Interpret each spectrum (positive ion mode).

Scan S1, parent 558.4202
- INTENSE, 50-100%: 59.050 [C3H7O+],117.091 [C6H13O2+]
- MODERATE, 10-50%: 115.075 [C6H11O2+],175.132 [C9H19O3+],233.174 [C12H25O4+]
- FAINT, 0-10%: 54.946,57.034 [C3H5O+],59.047,64.959,75.879,99.080 [C6H11O+],101.095 [C6H13O+],135.101 [C6H15O3+],157.123,159.137,167.193,194.959,220.791,248.819,302.897,324.815,346.376,380.109,556.144
ID: [M+NH4]+ of C27H56O10; best candidate, uncertain: PPG (9), CC(O)COC(C)COC(C)COC(C)COC(C)COC(C)COC(C)COC(C)COC(C)CO. (p = 0.70). RT 474 s.
Structure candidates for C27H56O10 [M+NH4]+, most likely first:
  70% PPG (9), CC(O)COC(C)COC(C)COC(C)COC(C)COC(C)COC(C)COC(C)COC(C)CO
  30% something else

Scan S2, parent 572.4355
- INTENSE, 50-100%: 89.059 [C4H9O2+],133.086 [C6H13O3+]
- MODERATE, 10-50%: 71.086 [C5H11+],85.101 [C6H13+],177.112 [C8H17O4+]
- FAINT, 0-10%: 57.071 [C4H9+],73.065 [C4H9O+],83.086 [C6H11+],87.044 [C4H7O2+],99.117 [C7H15+],107.070 [C4H11O3+],117.091 [C6H13O2+],130.087,141.164 [C10H21+],184.807,185.189,221.137,229.217,239.150,249.978,333.871,474.120
ID: [M+NH4]+ of C28H58O10; a weak lead is CCCCCCCCCCOCCOCCOCCOCCOCCOCCOCCOCCOCCO or something close to it. (p = 0.53). RT 555 s.
Structure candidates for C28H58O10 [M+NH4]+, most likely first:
  53% CCCCCCCCCCOCCOCCOCCOCCOCCOCCOCCOCCOCCO
  4% CC(C)CCCCCCCOCCOCCOCCOCCOCCOCCOCCOCCOCCO
  43% something else

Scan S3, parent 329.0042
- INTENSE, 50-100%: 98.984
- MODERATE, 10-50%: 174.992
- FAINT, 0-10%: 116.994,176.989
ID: Ion formula probably C9H19Cl3O4P+. The selected precursor is its M+2 isotope peak. (p = 0.69). RT 488 s.

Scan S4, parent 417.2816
- INTENSE, 50-100%: 273.221 [C19H29O+],417.283 [C20H42NaO7+ precursor]
- MODERATE, 10-50%: 255.210,274.224
- FAINT, 0-10%: 69.070,115.075,147.117,256.214,285.257
ID: C20H42NaO7+; most likely C20H42O7 as [M+Na]+. No structure assigned. Another ion of the same compound would help confirm this. (p = 0.73). RT 516 s.

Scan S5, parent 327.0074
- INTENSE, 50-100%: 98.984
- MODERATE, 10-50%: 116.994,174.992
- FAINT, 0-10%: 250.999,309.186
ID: Ion formula probably C9H19Cl3O4P+. (p = 0.88). RT 489 s.
Structure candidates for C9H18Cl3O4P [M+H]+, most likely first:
  30% Tris(1-chloro-2-propyl)phosphate, CC(CCl)OP(=O)(OC(C)CCl)OC(C)CCl
  4% Tris(2-chloropropyl) phosphate, CC(Cl)COP(=O)(OCC(C)Cl)OCC(C)Cl
  66% something else

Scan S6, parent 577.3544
- INTENSE, 50-100%: 577.353 [C27H54NaO11+ precursor]
- MODERATE, 10-50%: 505.334 [C24H50NaO9+ (loss of C3H4O2)]
- FAINT, 0-10%: 287.146 [C12H24NaO6+],345.188 [C15H30NaO7+],403.229 [C18H36NaO8+],506.337,507.339
ID: C27H54NaO11+; most likely C27H54O11 as [M+Na]+. No structure assigned. (p = 0.87). RT 466 s.
Structure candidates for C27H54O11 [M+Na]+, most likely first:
  29% CC(O)COC(C)COC(C)COC(C)COC(C)COC(C)COC(C)COC(C)COCCC(=O)O
  27% CCCCCCCCOCCOCCOCCOCCOCCOCCOCCOCCOCCC(=O)O
  44% something else

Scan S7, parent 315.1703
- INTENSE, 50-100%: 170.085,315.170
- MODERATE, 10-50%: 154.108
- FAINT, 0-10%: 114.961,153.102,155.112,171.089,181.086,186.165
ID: By mass alone: 154.108 C6H12N5+, 153.102 C8H13N2O+. RT 558 s.

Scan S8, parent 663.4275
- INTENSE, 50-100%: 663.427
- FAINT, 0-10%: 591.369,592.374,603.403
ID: Ion formula probably C32H64NaO12+. Another ion of the same compound would help confirm this. RT 557 s.

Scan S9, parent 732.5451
- INTENSE, 50-100%: 59.050 [C3H7O+],117.091 [C6H13O2+]
- MODERATE, 10-50%: 59.047,115.075 [C6H11O2+],175.133 [C9H19O3+]
- FAINT, 0-10%: 54.003,57.034,73.932,78.058,83.086 [C6H11+],86.099,99.080 [C6H11O+],100.075,101.095 [C6H13O+],121.857,131.891,135.101,233.174 [C12H25O4+],317.226,336.753,355.850,360.708,361.170,384.258,494.085
ID: Likely PPG (12), CC(O)COC(C)COC(C)COC(C)COC(C)COC(C)COC(C)COC(C)COC(C)COC(C)COC(C)COC(C)CO (C36H74O13, [M+NH4]+). (p = 0.87). RT 542 s.
Structure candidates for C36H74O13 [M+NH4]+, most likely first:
  87% PPG (12), CC(O)COC(C)COC(C)COC(C)COC(C)COC(C)COC(C)COC(C)COC(C)COC(C)COC(C)COC(C)CO
  13% something else

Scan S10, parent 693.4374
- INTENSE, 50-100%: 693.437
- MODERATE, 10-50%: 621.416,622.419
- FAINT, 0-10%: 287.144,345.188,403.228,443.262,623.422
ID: Composition C33H66NaO13+; not identified further. Another ion of the same compound would help confirm this. RT 521 s.

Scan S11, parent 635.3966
- INTENSE, 50-100%: 635.396 [C30H60NaO12+ precursor]
- MODERATE, 10-50%: 563.375 [C27H56NaO10+ (loss of C3H4O2)]
- FAINT, 0-10%: 287.146 [C12H24NaO6+],331.207,345.187 [C15H30NaO7+],346.189,389.250,391.146,403.229 [C18H36NaO8+],461.271 [C21H42NaO9+],519.309,564.378
ID: Ion formula probably C30H60NaO12+. Another ion of the same compound would help confirm this. (p = 0.75). RT 495 s.

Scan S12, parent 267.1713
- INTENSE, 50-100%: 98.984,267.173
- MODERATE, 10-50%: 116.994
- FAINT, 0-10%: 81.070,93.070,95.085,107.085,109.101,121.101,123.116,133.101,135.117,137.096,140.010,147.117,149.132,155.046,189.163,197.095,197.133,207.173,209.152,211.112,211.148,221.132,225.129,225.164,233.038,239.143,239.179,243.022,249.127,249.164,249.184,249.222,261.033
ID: Formula candidates: C12H28O4P+, score 0.74. The first would be C12H27O4P as [M+H]+. Under C12H28O4P+: fragment formulas: 155.046 C4H12O4P+, 133.101 C10H13+, 98.984 H4O4P+, 95.085 C7H11+. RT 554 s.

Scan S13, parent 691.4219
- INTENSE, 50-100%: 691.421 [C33H64NaO13+ precursor]
- MODERATE, 10-50%: 619.400 [C30H60NaO11+ (loss of C3H4O2)]
- FAINT, 0-10%: 152.845,165.170,214.241,357.093,589.743,620.406,669.231,683.756
ID: C33H64NaO13+; most likely C33H64O13 as [M+Na]+. No structure assigned. Another ion of the same compound would help confirm this. (p = 0.75). RT 531 s.

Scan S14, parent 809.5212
- INTENSE, 50-100%: 809.520 [C39H78NaO15+ precursor]
- MODERATE, 10-50%: 737.499 [C36H74NaO13+ (loss of C3H4O2)],738.503
- FAINT, 0-10%: 62.086,68.995 [CH2NaO2+],86.998,106.105,168.805,240.078,241.192,287.059 [C8H15O11+],298.322,298.353,352.411,401.299,436.858,517.388,539.672,599.270,752.928
ID: C39H78NaO15+; most likely C39H78O15 as [M+Na]+. No structure assigned. Another ion of the same compound would help confirm this. (p = 0.71). RT 558 s.

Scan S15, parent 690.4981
- INTENSE, 50-100%: 59.050 [C3H7O+],103.075 [C5H11O2+],115.075 [C6H11O2+],117.091 [C6H13O2+],133.086 [C6H13O3+]
- MODERATE, 10-50%: 57.034 [C3H5O+],59.047,73.028 [C3H5O2+],75.044 [C3H7O2+],87.044 [C4H7O2+],89.059 [C4H9O2+],99.080 [C6H11O+],101.059 [C5H9O2+],113.059 [C6H9O2+],117.054 [C5H9O3+],131.070 [C6H11O3+],147.102 [C7H15O3+],161.117 [C8H17O3+],173.117 [C9H17O3+],175.132 [C9H19O3+],191.128 [C9H19O4+],249.169 [C12H25O5+]
- FAINT, 0-10%: 73.065 [C4H9O+],97.064 [C6H9O+],101.096 [C6H13O+],126.052,145.085 [C7H13O3+],186.221 [C12H28N+],199.056,205.144,307.210 [C15H31O6+],334.765,342.727,496.879,615.974,678.302
ID: C33H72NO13+; most likely C33H68O13 as [M+NH4]+. No structure assigned. (p = 0.85). RT 465 s.

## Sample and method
Source given for the study: environmental samples
Mass spectrometer: LTQ Orbitrap Elite
Sample metadata: material: sea spray aerosol on filter
Title: IB2020 Ocean-Air transport Non-targted MS/MS pos/neg mode (Full Dataset)
